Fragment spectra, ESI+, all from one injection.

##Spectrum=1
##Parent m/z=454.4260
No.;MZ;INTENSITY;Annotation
1;138.128;62;C9H16N+
2;166.123;74;C10H16NO+
3;167.126;8;
4;184.133;48;C10H18NO2+
5;268.300;24;C18H38N+
6;270.316;100;C18H40N+
7;271.318;22;
8;408.420;24;C27H54NO+ (loss of CH2O2)
9;409.423;9;
10;436.413;23;
Interpretation: [M+H]+ of C28H55NO3; a weak lead is 10-(octadecylamino)-10-oxodecanoic acid, CCCCCCCCCCCCCCCCCCNC(=O)CCCCCCCCC(=O)O or something close to it. It comes off at 9.2 min.
Structure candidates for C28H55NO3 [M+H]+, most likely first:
- 10-(octadecylamino)-10-oxodecanoic acid, CCCCCCCCCCCCCCCCCCNC(=O)CCCCCCCCC(=O)O (0.69)
- other (0.31)

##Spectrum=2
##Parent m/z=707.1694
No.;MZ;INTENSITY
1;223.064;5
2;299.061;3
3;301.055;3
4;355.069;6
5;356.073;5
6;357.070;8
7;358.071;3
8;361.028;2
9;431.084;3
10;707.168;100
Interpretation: Likely siloxane background ion. A better scan would help confirm this. It comes off at 9.5 min.

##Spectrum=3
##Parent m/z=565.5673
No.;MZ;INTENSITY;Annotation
1;281.295;18;C18H37N2+
2;282.280;100;C18H36NO+
3;283.283;21;
4;299.306;22;C18H39N2O+
5;309.326;19;C20H41N2+
6;310.311;94;C20H40NO+
7;311.315;21;
8;327.337;22;C20H43N2O+
9;328.339;5;
10;565.568;8;C36H73N2O2+ precursor
Interpretation: Likely N-[2-(hexadecanoylamino)ethyl]octadecanamide, CCCCCCCCCCCCCCCCCC(=O)NCCNC(=O)CCCCCCCCCCCCCCC or a close isomer (C36H72N2O2, [M+H]+). Likely class: Fatty Acyls. It comes off at 10.0 min.
Structure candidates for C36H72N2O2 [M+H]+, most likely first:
- N-[2-(hexadecanoylamino)ethyl]octadecanamide, CCCCCCCCCCCCCCCCCC(=O)NCCNC(=O)CCCCCCCCCCCCCCC (0.73)
- other (0.27)

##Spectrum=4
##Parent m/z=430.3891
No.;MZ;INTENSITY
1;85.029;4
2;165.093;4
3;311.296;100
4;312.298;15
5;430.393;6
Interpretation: Composition C25H52NO4+; not identified further. A better scan would help confirm this. It comes off at 7.4 min.

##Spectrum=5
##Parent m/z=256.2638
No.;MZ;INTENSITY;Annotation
1;71.088;4;
2;88.075;12;C4H10NO+
3;102.091;6;C5H12NO+
4;117.959;4;
5;256.264;100;C16H34NO+ precursor
Interpretation: [M+H]+ of C16H33NO; a weak lead is 4-Dodecylmorpholine, CCCCCCCCCCCCN1CCOCC1 or something close to it. It comes off at 7.9 min.
Structure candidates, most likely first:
- 4-Dodecylmorpholine, CCCCCCCCCCCCN1CCOCC1 as [M+H]+ (0.39)
- Palmitamide, CCCCCCCCCCCCCCCC(N)=O as [M+H]+ (0.12)
- Lauryldiethanolamine, CCCCCCCCCCCCN(CCO)CCO as [M+H-H2O]+ (0.03)
- other (0.46)

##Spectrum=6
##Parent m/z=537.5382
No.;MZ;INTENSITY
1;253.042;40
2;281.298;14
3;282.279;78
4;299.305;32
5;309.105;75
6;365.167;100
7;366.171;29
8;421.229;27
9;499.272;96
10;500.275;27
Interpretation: Composition C34H69N2O2+; not identified further. Much of the strong signal is not assigned to this ion. It comes off at 9.8 min.

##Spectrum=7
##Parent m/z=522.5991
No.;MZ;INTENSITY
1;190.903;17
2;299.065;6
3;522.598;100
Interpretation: Ion formula probably C36H76N+. A better scan would help confirm this. It comes off at 10.1 min.

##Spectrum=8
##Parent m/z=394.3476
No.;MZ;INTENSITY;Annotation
1;134.097;19;C9H12N+
2;322.254;7;C23H32N+ (loss of C5H12)
3;323.262;3;
4;394.348;100;C28H44N+ precursor
Interpretation: [M+H]+ of C28H43N, probably DODPA, CC(C)(C)CC(C)(C)c1ccc(Nc2ccc(C(C)(C)CC(C)(C)C)cc2)cc1. It comes off at 9.9 min.
Structure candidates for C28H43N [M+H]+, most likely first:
- DODPA, CC(C)(C)CC(C)(C)c1ccc(Nc2ccc(C(C)(C)CC(C)(C)C)cc2)cc1 (0.70)
- CCCCCC(C)(C)c1ccc(Nc2ccc(C(C)(C)CCCCC)cc2)cc1 (0.12)
- CCC(C)(C)C(C)(C)c1ccc(Nc2ccc(C(C)(C)C(C)(C)CC)cc2)cc1 (0.04)
- other (0.14)

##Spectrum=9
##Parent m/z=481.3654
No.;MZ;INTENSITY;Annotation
1;135.116;16;
2;147.117;12;C11H15+
3;163.151;17;
4;165.090;16;C10H13O2+
5;189.164;14;C14H21+
6;191.177;13;
7;203.179;16;C15H23+
8;215.179;19;C16H23+
9;229.191;15;
10;481.367;100;C30H50NaO3+ precursor
Interpretation: Likely formula C30H50O3 ([M+Na]+, ion C30H50NaO3+). A better scan would help confirm this. It comes off at 7.4 min.

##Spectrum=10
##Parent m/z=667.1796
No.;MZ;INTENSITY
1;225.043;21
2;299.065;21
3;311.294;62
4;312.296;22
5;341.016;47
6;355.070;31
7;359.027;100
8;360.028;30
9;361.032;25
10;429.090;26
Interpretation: Likely siloxane background ion. It comes off at 9.5 min.

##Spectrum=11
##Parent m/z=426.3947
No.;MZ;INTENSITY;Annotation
1;93.070;16;C7H9+
2;121.101;21;C9H13+
3;138.128;96;C9H16N+
4;166.123;87;C10H16NO+
5;184.133;49;C10H18NO2+
6;240.269;17;C16H34N+
7;242.283;100;
8;243.290;21;
9;380.390;37;
10;408.386;27;
Interpretation: Likely formula C26H51NO3 ([M+H]+, ion C26H52NO3+). It comes off at 8.7 min.
Structure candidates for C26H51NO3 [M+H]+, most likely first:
- CCCCCCCCCCCCCCCCNC(=O)CCCCCCCCC(=O)O (in silico) (0.18)
- other (0.82)

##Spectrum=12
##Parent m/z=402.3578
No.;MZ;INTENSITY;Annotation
1;165.129;6;
2;169.047;5;
3;187.142;5;
4;199.147;8;
5;283.263;100;C18H35O2+
6;284.265;21;
7;285.270;5;
8;311.294;12;C20H39O2+ (loss of C3H9NO2)
9;367.295;4;
10;402.356;7;C23H48NO4+ precursor
Interpretation: Composition C23H48NO4+; not identified further. A better scan would help confirm this. It comes off at 6.8 min.

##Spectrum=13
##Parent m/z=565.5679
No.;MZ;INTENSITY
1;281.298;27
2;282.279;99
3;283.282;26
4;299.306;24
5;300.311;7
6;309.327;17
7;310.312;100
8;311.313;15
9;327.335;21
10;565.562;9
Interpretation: Ion formula probably C36H73N2O2+. This spectrum alone may not be enough to confirm it. It comes off at 10.5 min.

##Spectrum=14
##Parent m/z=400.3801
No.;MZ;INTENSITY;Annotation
1;115.963;5;
2;184.888;4;
3;309.278;4;
4;311.295;100;C20H39O2+ (loss of C4H11NO)
5;312.301;18;
6;341.181;5;
7;400.380;11;C24H50NO3+ precursor
Interpretation: Composition C24H50NO3+; not identified further. A better scan would help confirm this. It comes off at 7.7 min.

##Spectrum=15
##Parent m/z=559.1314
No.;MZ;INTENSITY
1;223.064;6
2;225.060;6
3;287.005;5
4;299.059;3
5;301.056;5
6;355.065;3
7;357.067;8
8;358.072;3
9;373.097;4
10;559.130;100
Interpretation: Likely siloxane background ion. A better scan would help confirm this. It comes off at 8.5 min.

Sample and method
Source: Acinonyx jubatus
Mass spectrometer: maXis
Material: feces
Health: healthy
Time: day 22 of diet change
Title: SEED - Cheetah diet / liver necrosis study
Keywords: cheetah, liver, diet, food, fecal
Repository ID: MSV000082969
